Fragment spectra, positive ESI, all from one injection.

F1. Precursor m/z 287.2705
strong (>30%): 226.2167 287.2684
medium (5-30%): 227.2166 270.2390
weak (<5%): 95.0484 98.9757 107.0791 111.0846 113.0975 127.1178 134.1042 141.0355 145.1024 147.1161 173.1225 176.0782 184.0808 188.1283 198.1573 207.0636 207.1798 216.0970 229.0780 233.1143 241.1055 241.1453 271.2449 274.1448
The ion is C16H35N2O2+. This scan alone may not settle the call. (p = 0.93). It comes off at 4.5 min.
Possible structures for C16H34N2O2 [M+H]+ (probability): N-[2-[ethyl(hydroxy)amino]ethyl]dodecanamide, CCCCCCCCCCCC(=O)NCCN(O)CC: 0.09; N-[2-(2-hydroxyethylamino)ethyl]dodecanamide, CCCCCCCCCCCC(=O)NCCNCCO: 0.06; 2-(dodecanoylamino)-N,N-dimethylethanamine oxide, CCCCCCCCCCCC(=O)NCC[N+](C)(C)[O-]: 0.05; N-[2-(2-aminoethoxy)ethyl]dodecanamide, CCCCCCCCCCCC(=O)NCCOCCN: 0.05; N-[2-(1-hydroxyethylamino)ethyl]dodecanamide, CCCCCCCCCCCC(=O)NCCNC(C)O: 0.03; other: 0.72
Annotated peaks: m/z 287.2684 C16H35N2O2+ precursor; m/z 226.2167 C14H28NO+ (C2H7NO lost)

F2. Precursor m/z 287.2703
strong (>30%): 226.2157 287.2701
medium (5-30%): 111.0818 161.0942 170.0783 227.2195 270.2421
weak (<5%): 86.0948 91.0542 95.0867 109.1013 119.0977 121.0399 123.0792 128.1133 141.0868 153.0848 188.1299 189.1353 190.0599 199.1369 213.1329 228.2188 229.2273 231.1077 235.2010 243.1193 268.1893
Likely formula C16H34N2O2 ([M+H]+, ion C16H35N2O2+). This scan alone may not settle the call. (p = 0.70). It comes off at 4.5 min.
Possible structures for C16H34N2O2 [M+H]+ (probability): N-[2-(2-hydroxyethylamino)ethyl]dodecanamide, CCCCCCCCCCCC(=O)NCCNCCO: 0.17; N-[2-(2-aminoethoxy)ethyl]dodecanamide, CCCCCCCCCCCC(=O)NCCOCCN: 0.07; 2-(dodecanoylamino)-N,N-dimethylethanamine oxide, CCCCCCCCCCCC(=O)NCC[N+](C)(C)[O-]: 0.03; other: 0.73
Annotated peaks: m/z 287.2701 C16H35N2O2+ precursor; m/z 270.2421 C16H32NO2+ (NH3 lost); m/z 229.2273 C13H29N2O+ (C3H6O lost); m/z 226.2157 C14H28NO+ (C2H7NO lost); m/z 91.0542 C7H7+

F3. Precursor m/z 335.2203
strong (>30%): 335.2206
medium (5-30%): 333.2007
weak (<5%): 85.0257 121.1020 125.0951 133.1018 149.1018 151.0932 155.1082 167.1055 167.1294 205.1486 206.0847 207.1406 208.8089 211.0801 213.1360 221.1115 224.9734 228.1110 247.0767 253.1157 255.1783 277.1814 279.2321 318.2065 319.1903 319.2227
The ion is C20H31O4+. This scan alone may not settle the call. It comes off at 4.5 min.

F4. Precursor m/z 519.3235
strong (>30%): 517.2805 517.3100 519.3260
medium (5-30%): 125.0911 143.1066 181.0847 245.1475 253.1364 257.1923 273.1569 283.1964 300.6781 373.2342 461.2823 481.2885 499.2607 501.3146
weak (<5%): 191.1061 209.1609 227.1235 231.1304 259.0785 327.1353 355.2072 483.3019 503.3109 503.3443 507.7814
Precursor loses H2O to 501.3146. Low-mass fragments fit 143.1066 C8H15O2+. It comes off at 4.5 min.

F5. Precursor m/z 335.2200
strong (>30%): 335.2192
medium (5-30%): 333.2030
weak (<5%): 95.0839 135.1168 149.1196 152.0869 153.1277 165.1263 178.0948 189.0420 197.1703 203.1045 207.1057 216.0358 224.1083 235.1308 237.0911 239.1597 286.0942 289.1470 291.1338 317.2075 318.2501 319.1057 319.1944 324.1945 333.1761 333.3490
Ion formula probably C18H32NaO4+. It comes off at 4.5 min.

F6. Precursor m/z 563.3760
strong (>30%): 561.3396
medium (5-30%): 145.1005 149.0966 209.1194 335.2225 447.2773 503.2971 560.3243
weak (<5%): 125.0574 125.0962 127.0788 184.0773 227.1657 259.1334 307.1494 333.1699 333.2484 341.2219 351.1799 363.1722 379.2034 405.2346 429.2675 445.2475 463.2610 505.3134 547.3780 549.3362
The ion is C27H56NaO10+. This ion alone may not settle the call. It comes off at 4.5 min.

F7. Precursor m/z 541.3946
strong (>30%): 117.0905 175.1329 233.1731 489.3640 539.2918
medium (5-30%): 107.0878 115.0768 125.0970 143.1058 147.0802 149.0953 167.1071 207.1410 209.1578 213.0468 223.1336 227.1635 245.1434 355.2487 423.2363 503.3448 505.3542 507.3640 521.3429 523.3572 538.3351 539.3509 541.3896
Ion formula probably C27H57O10+. It comes off at 4.5 min.

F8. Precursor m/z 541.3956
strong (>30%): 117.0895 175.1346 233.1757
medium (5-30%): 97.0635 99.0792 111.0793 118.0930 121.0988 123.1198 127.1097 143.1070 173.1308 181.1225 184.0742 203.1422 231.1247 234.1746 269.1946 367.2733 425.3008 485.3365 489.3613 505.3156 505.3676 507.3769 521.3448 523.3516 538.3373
Ion formula probably C27H57O10+. It comes off at 4.5 min.

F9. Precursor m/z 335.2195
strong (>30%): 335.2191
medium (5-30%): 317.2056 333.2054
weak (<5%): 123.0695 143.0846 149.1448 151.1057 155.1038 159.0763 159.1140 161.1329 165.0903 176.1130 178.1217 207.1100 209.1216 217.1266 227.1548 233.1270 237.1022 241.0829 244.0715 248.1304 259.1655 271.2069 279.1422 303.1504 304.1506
Ion formula probably C18H32NaO4+. It comes off at 4.5 min.

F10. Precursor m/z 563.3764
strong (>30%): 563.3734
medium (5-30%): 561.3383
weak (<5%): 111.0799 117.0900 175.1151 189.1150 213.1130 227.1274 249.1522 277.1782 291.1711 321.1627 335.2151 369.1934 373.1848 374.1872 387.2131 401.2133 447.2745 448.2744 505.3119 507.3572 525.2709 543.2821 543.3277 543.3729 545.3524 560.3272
The ion is C27H56NaO10+. This ion alone may not settle the call. It comes off at 4.5 min.

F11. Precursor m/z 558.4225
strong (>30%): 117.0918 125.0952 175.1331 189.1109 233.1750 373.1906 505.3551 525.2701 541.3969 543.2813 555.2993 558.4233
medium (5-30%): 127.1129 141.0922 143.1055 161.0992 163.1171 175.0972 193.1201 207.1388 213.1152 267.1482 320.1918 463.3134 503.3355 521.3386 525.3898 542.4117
Ion formula probably C27H60NO10+. This scan alone may not settle the call. It comes off at 4.5 min.

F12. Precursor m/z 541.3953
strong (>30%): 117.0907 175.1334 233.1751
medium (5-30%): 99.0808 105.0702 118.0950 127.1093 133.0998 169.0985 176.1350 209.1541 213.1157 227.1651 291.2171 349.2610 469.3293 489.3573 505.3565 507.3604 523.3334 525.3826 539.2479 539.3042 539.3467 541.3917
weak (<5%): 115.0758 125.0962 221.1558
[M+H]+ of C27H56O10, probably PPG (9), CC(O)COC(C)COC(C)COC(C)COC(C)COC(C)COC(C)COC(C)COC(C)CO. Class: Organooxygen compounds. (p = 0.78). It comes off at 4.6 min.
Possible structures for C27H56O10 [M+H]+ (probability): PPG (9), CC(O)COC(C)COC(C)COC(C)COC(C)COC(C)COC(C)COC(C)COC(C)CO: 0.78; other: 0.22
Annotated peaks: m/z 541.3917 C27H57O10+ precursor; m/z 291.2171 C15H31O5+; m/z 233.1751 C12H25O4+; m/z 227.1651 C13H23O3+; m/z 209.1541 C13H21O2+; m/z 175.1334 C9H19O3+; m/z 125.0962 C8H13O+; m/z 117.0907 C6H13O2+; m/z 115.0758 C6H11O2+; m/z 105.0702 C8H9+; m/z 99.0808 C6H11O+

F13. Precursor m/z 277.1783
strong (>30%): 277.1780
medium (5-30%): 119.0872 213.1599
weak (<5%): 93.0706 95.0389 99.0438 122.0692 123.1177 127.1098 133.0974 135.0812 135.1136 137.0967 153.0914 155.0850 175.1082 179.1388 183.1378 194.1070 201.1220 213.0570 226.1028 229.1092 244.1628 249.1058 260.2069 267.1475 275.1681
Ion formula probably C15H26NaO3+. This scan alone may not settle the call. It comes off at 4.6 min.

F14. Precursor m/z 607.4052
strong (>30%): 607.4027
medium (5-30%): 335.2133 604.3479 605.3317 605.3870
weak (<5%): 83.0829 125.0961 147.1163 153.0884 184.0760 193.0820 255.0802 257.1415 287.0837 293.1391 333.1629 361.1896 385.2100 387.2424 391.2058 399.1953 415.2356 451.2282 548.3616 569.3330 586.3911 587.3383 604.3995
Low-mass fragments fit 147.1163 C11H15+, 125.0961 C8H13O+. It comes off at 4.6 min.

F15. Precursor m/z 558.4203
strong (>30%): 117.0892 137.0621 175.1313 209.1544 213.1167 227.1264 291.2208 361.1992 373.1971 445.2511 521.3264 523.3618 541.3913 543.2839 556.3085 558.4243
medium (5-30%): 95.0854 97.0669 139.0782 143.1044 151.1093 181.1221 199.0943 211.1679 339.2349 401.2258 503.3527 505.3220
Ion formula probably C27H60NO10+. This scan alone may not settle the call. It comes off at 4.6 min.
